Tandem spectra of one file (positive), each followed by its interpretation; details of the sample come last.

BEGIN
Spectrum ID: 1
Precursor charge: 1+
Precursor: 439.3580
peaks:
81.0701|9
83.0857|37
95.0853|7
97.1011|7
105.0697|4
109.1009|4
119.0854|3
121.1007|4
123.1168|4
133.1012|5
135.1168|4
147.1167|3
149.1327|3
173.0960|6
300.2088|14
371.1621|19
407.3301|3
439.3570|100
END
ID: Best ion formula, uncertain: C30H47O2+. Eluted at 12.4 min.
Peak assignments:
81.0701: C6H9+
83.0857: C6H11+
95.0853: C7H11+
97.1011: C7H13+
105.0697: C8H9+
109.1009: C8H13+
119.0854: C9H11+
123.1168: C9H15+
133.1012: C10H13+
135.1168: C10H15+
147.1167: C11H15+
149.1327: C11H17+
173.0960: C12H13O+
300.2088: C20H28O2+•
407.3301: C29H43O+ (loss of CH4O)
439.3570: C30H47O2+ precursor

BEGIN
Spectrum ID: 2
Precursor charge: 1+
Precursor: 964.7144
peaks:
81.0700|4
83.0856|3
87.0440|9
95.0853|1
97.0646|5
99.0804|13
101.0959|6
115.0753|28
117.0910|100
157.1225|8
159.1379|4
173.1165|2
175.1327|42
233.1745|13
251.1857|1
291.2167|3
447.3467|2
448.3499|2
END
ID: Likely CC(O)COC(C)COC(C)COC(C)COC(C)COC(C)COC(C)COC(C)COC(C)COC(C)COC(C)COC(C)COC(C)COC(C)COC(C)COC(C)CO (C48H98O17, [M+NH4]+). Likely class: Organooxygen compounds. Eluted at 10.7 min.
Peak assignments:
81.0700: C6H9+
87.0440: C4H7O2+
97.0646: C6H9O+
99.0804: C6H11O+
101.0959: C6H13O+
115.0753: C6H11O2+
117.0910: C6H13O2+
157.1225: C9H17O2+
159.1379: C9H19O2+
175.1327: C9H19O3+
233.1745: C12H25O4+
Structure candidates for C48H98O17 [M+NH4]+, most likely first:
CC(O)COC(C)COC(C)COC(C)COC(C)COC(C)COC(C)COC(C)COC(C)COC(C)COC(C)COC(C)COC(C)COC(C)COC(C)COC(C)CO 0.75
other 0.25

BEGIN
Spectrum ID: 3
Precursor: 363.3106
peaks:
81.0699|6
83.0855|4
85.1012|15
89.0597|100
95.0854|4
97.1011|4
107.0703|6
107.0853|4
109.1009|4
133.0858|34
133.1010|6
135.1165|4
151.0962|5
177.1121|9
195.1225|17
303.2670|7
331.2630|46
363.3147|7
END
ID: [M+H]+ of C20H42O5; a weak lead is 3,6,9,12-Tetraoxatetracosan-1-ol, CCCCCCCCCCCCOCCOCCOCCOCCO or something close to it. Likely class: Organooxygen compounds. Eluted at 11.4 min.
Peak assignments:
81.0699: C6H9+
83.0855: C6H11+
85.1012: C6H13+
95.0854: C7H11+
107.0703: C4H11O3+
133.1010: C10H13+
135.1165: C10H15+
151.0962: C6H15O4+
195.1225: C8H19O5+
363.3147: C20H43O5+ precursor
Structure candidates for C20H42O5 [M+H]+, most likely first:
3,6,9,12-Tetraoxatetracosan-1-ol, CCCCCCCCCCCCOCCOCCOCCOCCO 0.61
2-[2-[2-[2-(3-methylundecoxy)ethoxy]ethoxy]ethoxy]ethanol, CCCCCCCCC(C)CCOCCOCCOCCOCCO 0.04
other 0.35

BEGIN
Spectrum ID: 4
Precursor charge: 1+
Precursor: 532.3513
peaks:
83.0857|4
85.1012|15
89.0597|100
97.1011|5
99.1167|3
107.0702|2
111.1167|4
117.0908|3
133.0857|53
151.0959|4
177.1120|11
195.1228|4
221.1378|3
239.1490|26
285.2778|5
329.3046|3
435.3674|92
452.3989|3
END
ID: [M+NH4]+ of C24H50O9S; a weak lead is CCCCCCCCCCCCCCOCCOCCOCCOCCOCCOS(=O)(=O)O or something close to it. Likely class: Organic sulfuric acids and derivatives. Eluted at 13.0 min.
Peak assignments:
83.0857: C6H11+
85.1012: C6H13+
89.0597: C4H9O2+
97.1011: C7H13+
133.0857: C6H13O3+
151.0959: C6H15O4+
177.1120: C8H17O4+
239.1490: C10H23O6+
285.2778: C18H37O2+
435.3674: C24H51O6+ (loss of H3NO3S)
Structure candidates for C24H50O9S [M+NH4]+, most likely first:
CCCCCCCCCCCCCCOCCOCCOCCOCCOCCOS(=O)(=O)O 0.58
other 0.42

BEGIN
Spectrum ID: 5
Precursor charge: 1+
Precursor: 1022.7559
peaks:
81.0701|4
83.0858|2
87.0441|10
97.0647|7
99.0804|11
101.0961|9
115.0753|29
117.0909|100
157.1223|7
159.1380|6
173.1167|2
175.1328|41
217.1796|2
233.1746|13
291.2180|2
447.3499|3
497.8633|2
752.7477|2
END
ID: [M+NH4]+ of C51H104O18; best candidate, uncertain: CC(O)COC(C)COC(C)COC(C)COC(C)COC(C)COC(C)COC(C)COC(C)COC(C)COC(C)COC(C)COC(C)COC(C)COC(C)COC(C)COC(C)CO. Eluted at 10.9 min.
Peak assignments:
81.0701: C6H9+
87.0441: C4H7O2+
97.0647: C6H9O+
99.0804: C6H11O+
101.0961: C6H13O+
115.0753: C6H11O2+
117.0909: C6H13O2+
157.1223: C9H17O2+
159.1380: C9H19O2+
175.1328: C9H19O3+
233.1746: C12H25O4+
Structure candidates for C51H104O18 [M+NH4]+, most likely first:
CC(O)COC(C)COC(C)COC(C)COC(C)COC(C)COC(C)COC(C)COC(C)COC(C)COC(C)COC(C)COC(C)COC(C)COC(C)COC(C)COC(C)CO 0.61
other 0.39

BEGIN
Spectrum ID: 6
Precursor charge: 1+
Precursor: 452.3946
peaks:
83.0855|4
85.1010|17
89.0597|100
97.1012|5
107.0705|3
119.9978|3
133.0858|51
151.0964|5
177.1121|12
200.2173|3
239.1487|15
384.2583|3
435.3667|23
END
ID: [M+NH4]+ of C24H50O6; a weak lead is CCCCCCCCCCCCCCOCCOCCOCCOCCOCCO or something close to it. Likely class: Organooxygen compounds. Eluted at 13.0 min.
Peak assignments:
85.1010: C6H13+
97.1012: C7H13+
151.0964: C6H15O4+
239.1487: C10H23O6+
435.3667: C24H51O6+ (loss of NH3)
Structure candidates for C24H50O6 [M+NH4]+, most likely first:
CCCCCCCCCCCCCCOCCOCCOCCOCCOCCO 0.33
other 0.67

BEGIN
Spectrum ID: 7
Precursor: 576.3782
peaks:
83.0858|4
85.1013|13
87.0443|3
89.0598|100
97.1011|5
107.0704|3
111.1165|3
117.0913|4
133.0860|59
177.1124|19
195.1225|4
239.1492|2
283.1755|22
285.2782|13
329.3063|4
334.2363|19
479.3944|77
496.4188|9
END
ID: [M+NH4]+ of C26H54O10S; a weak lead is CCCCCCCCCCCCCCOCCOCCOCCOCCOCCOCCOS(=O)(=O)O or something close to it. Likely class: Organic sulfuric acids and derivatives. Eluted at 13.0 min.
Peak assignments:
85.1013: C6H13+
89.0598: C4H9O2+
97.1011: C7H13+
133.0860: C6H13O3+
177.1124: C8H17O4+
283.1755: C12H27O7+
285.2782: C18H37O2+
479.3944: C26H55O7+ (loss of H3NO3S)
Structure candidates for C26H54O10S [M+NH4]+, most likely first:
CCCCCCCCCCCCCCOCCOCCOCCOCCOCCOCCOS(=O)(=O)O 0.53
other 0.47

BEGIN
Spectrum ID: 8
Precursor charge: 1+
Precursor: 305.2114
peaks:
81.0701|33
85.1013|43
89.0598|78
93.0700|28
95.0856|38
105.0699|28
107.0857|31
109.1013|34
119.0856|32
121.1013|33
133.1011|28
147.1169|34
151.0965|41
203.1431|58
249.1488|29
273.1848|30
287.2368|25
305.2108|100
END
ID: Ion C19H29O3+, likely [M+H]+ of C19H28O3; structure open. Eluted at 10.5 min.
Peak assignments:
81.0701: C6H9+
85.1013: C6H13+
93.0700: C7H9+
95.0856: C7H11+
105.0699: C8H9+
107.0857: C8H11+
109.1013: C8H13+
119.0856: C9H11+
133.1011: C10H13+
147.1169: C11H15+
203.1431: C14H19O+
249.1488: C15H21O3+ (loss of C4H8)
273.1848: C18H25O2+ (loss of CH4O)
305.2108: C19H29O3+ precursor

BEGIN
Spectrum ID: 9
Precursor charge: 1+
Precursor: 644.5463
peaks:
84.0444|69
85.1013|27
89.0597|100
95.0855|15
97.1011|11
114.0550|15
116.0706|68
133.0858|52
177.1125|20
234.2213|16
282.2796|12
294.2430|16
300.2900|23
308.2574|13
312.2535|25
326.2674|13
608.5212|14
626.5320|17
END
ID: Best ion formula, uncertain: C37H74NO7+. Eluted at 12.1 min.
Peak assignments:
84.0444: C4H6NO+
85.1013: C6H13+
95.0855: C7H11+
97.1011: C7H13+
114.0550: C5H8NO2+
116.0706: C5H10NO2+
234.2213: C16H28N+
282.2796: C18H36NO+
294.2430: C18H32NO2+
300.2900: C18H38NO2+
308.2574: C19H34NO2+
312.2535: C18H34NO3+

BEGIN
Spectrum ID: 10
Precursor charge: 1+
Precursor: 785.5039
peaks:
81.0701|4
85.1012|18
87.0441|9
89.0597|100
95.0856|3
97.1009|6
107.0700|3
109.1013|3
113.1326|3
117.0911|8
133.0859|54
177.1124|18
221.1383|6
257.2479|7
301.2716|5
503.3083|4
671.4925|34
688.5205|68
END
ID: Best ion formula, uncertain: C34H77N2O15S+. This ion alone may not settle the call. Eluted at 12.0 min.
Peak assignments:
85.1012: C6H13+
87.0441: C4H7O2+
89.0597: C4H9O2+
97.1009: C7H13+
117.0911: C6H13O2+
133.0859: C6H13O3+
177.1124: C8H17O4+
221.1383: C10H21O5+
257.2479: C16H33O2+

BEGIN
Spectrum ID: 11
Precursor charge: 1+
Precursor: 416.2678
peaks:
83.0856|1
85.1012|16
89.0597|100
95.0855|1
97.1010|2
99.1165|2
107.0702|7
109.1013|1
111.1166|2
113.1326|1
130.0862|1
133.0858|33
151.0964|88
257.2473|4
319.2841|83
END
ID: [M+NH4]+ of C18H38O7S; probably 2-[2-(2-dodecoxyethoxy)ethoxy]ethyl hydrogen sulfate, CCCCCCCCCCCCOCCOCCOCCOS(=O)(=O)O or a near isomer. Likely class: Organic sulfuric acids and derivatives. Eluted at 11.0 min.
Peak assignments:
85.1012: C6H13+
89.0597: C4H9O2+
107.0702: C4H11O3+
133.0858: C6H13O3+
151.0964: C6H15O4+
319.2841: C18H39O4+ (loss of H3NO3S)
Structure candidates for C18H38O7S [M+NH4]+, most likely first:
2-[2-(2-dodecoxyethoxy)ethoxy]ethyl hydrogen sulfate, CCCCCCCCCCCCOCCOCCOCCOS(=O)(=O)O 0.70
other 0.30

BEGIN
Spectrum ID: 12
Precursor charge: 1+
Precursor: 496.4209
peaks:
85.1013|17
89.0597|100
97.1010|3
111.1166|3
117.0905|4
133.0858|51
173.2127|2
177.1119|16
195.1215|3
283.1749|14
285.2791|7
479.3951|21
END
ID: [M+NH4]+ of C26H54O7; a weak lead is 3,6,9,12,15,18-Hexaoxadotriacontan-1-ol, CCCCCCCCCCCCCCOCCOCCOCCOCCOCCOCCO or something close to it. Likely class: Organooxygen compounds. Eluted at 13.0 min.
Peak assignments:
85.1013: C6H13+
283.1749: C12H27O7+
479.3951: C26H55O7+ (loss of NH3)
Structure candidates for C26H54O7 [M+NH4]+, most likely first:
3,6,9,12,15,18-Hexaoxadotriacontan-1-ol, CCCCCCCCCCCCCCOCCOCCOCCOCCOCCOCCO 0.59
other 0.41

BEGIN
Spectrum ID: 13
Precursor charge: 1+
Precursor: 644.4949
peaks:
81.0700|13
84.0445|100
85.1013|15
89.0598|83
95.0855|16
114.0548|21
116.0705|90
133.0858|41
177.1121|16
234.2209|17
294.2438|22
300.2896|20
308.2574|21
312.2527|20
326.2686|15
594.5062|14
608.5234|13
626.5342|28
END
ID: Best ion formula, uncertain: C32H70NO11+. Likely class: Organooxygen compounds. Eluted at 12.1 min.
Peak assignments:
81.0700: C6H9+
85.1013: C6H13+
89.0598: C4H9O2+
95.0855: C7H11+
133.0858: C6H13O3+
177.1121: C8H17O4+
234.2209: C16H28N+
300.2896: C18H38NO2+
308.2574: C19H34NO2+
312.2527: C18H34NO3+
326.2686: C19H36NO3+

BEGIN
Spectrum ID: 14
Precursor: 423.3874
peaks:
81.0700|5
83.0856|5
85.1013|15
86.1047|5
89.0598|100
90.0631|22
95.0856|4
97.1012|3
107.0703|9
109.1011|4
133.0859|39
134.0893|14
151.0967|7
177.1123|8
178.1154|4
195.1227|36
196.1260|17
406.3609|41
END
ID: Ion C23H52NO5+, likely [M+NH4]+ of C23H48O5; structure open. What was isolated is the M+1 isotope of that ion. Eluted at 11.6 min.

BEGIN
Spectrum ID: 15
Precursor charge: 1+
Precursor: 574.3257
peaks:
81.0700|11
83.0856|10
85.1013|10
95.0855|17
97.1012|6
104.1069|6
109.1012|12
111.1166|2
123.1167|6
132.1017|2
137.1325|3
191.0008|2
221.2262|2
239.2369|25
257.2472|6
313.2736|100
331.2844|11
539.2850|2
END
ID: A weak lead: SQMG 16:0, C25H48O11S, [M+NH4]+. Eluted at 10.5 min.
Peak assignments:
81.0700: C6H9+
83.0856: C6H11+
85.1013: C6H13+
95.0855: C7H11+
97.1012: C7H13+
109.1012: C8H13+
123.1167: C9H15+
239.2369: C16H31O+
257.2472: C16H33O2+
313.2736: C19H37O3+
331.2844: C19H39O4+

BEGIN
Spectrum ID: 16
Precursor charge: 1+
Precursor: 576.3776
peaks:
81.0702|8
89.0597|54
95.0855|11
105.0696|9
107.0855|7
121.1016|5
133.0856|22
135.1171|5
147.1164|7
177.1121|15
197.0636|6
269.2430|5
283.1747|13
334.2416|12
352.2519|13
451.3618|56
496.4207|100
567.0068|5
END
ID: Neutral losses: SO3 to 496.4207. Low-mass fragments fit 147.1164 C11H15+, 135.1171 C10H15+, 133.0856 C6H13O3+, 107.0855 C8H11+, 105.0696 C8H9+, 95.0855 C7H11+, 89.0597 C4H9O2+, 81.0702 C6H9+. Possible markers: 133.0856 (polyethylene glycol unit), 89.0597 (polyethylene glycol unit). No confident formula. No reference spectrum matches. Eluted at 11.7 min.

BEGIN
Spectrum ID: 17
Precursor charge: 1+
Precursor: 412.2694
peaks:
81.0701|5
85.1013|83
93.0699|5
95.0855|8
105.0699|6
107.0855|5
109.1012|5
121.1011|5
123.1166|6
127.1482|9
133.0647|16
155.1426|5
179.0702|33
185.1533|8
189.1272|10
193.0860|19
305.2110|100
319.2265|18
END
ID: Ion C22H38NO6+, likely [M+NH4]+ of C22H34O6; structure open. Eluted at 10.6 min.
Peak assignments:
81.0701: C6H9+
85.1013: C6H13+
93.0699: C7H9+
95.0855: C7H11+
105.0699: C8H9+
107.0855: C8H11+
109.1012: C8H13+
123.1166: C9H15+
127.1482: C9H19+
133.0647: C9H9O+
155.1426: C10H19O+
179.0702: C10H11O3+
185.1533: C11H21O2+
189.1272: C13H17O+
193.0860: C11H13O3+
305.2110: C19H29O3+
319.2265: C20H31O3+ (loss of C2H7NO3)

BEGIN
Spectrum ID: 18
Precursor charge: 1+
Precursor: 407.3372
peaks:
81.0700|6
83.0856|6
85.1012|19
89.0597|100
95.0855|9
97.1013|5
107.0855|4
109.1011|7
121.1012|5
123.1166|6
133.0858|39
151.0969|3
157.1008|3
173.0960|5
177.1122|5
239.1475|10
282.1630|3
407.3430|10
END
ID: [M+H]+ of C22H46O6; a weak lead is Laureth-5, CCCCCCCCCCCCOCCOCCOCCOCCOCCO or something close to it. Likely class: Organooxygen compounds. Eluted at 11.6 min.
Peak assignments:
81.0700: C6H9+
83.0856: C6H11+
85.1012: C6H13+
95.0855: C7H11+
97.1013: C7H13+
107.0855: C8H11+
109.1011: C8H13+
123.1166: C9H15+
Structure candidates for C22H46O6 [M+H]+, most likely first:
Laureth-5, CCCCCCCCCCCCOCCOCCOCCOCCOCCO 0.60
CCCCCCCCC(C)CCOCCOCCOCCOCCOCCO 0.04
CCCCCCC(C)CCCCOCCOCCOCCOCCOCCO 0.03
other 0.33

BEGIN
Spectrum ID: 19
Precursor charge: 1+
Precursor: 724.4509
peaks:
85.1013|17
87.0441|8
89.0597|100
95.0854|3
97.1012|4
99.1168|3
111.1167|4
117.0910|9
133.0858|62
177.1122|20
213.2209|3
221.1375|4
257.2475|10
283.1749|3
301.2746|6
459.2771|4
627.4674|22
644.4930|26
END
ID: [M+NH4]+ of C32H66O14S; a weak lead is CCCCCCCCCCCCOCCOCCOCCOCCOCCOCCOCCOCCOCCOCCOS(=O)(=O)O or something close to it. Likely class: Organic sulfuric acids and derivatives. Eluted at 12.0 min.
Peak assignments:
85.1013: C6H13+
87.0441: C4H7O2+
89.0597: C4H9O2+
97.1012: C7H13+
117.0910: C6H13O2+
133.0858: C6H13O3+
177.1122: C8H17O4+
257.2475: C16H33O2+
627.4674: C32H67O11+ (loss of H3NO3S)
Structure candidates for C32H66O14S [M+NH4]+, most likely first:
CCCCCCCCCCCCOCCOCCOCCOCCOCCOCCOCCOCCOCCOCCOS(=O)(=O)O 0.66
other 0.34

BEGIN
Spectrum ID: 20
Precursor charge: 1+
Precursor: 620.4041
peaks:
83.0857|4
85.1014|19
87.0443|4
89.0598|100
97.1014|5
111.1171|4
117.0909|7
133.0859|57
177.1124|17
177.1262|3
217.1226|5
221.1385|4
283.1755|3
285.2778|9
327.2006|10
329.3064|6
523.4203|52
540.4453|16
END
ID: [M+NH4]+ of C28H58O11S; probably CCCCCCCCCCCCCCOCCOCCOCCOCCOCCOCCOCCOS(=O)(=O)O or a near isomer. Likely class: Organic sulfuric acids and derivatives. Eluted at 13.0 min.
Peak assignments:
83.0857: C6H11+
85.1014: C6H13+
87.0443: C4H7O2+
89.0598: C4H9O2+
97.1014: C7H13+
117.0909: C6H13O2+
133.0859: C6H13O3+
177.1124: C8H17O4+
217.1226: C14H17O2+
285.2778: C18H37O2+
327.2006: C14H31O8+
523.4203: C28H59O8+ (loss of H3NO3S)
Structure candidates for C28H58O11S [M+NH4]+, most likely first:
CCCCCCCCCCCCCCOCCOCCOCCOCCOCCOCCOCCOS(=O)(=O)O 0.72
other 0.28

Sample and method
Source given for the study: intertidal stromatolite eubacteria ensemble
Mass spectrometer: Q Exactive
Material: pool water (dissolved organic matter)
Setting: stromatolite barrage pool
Site: S2
Method: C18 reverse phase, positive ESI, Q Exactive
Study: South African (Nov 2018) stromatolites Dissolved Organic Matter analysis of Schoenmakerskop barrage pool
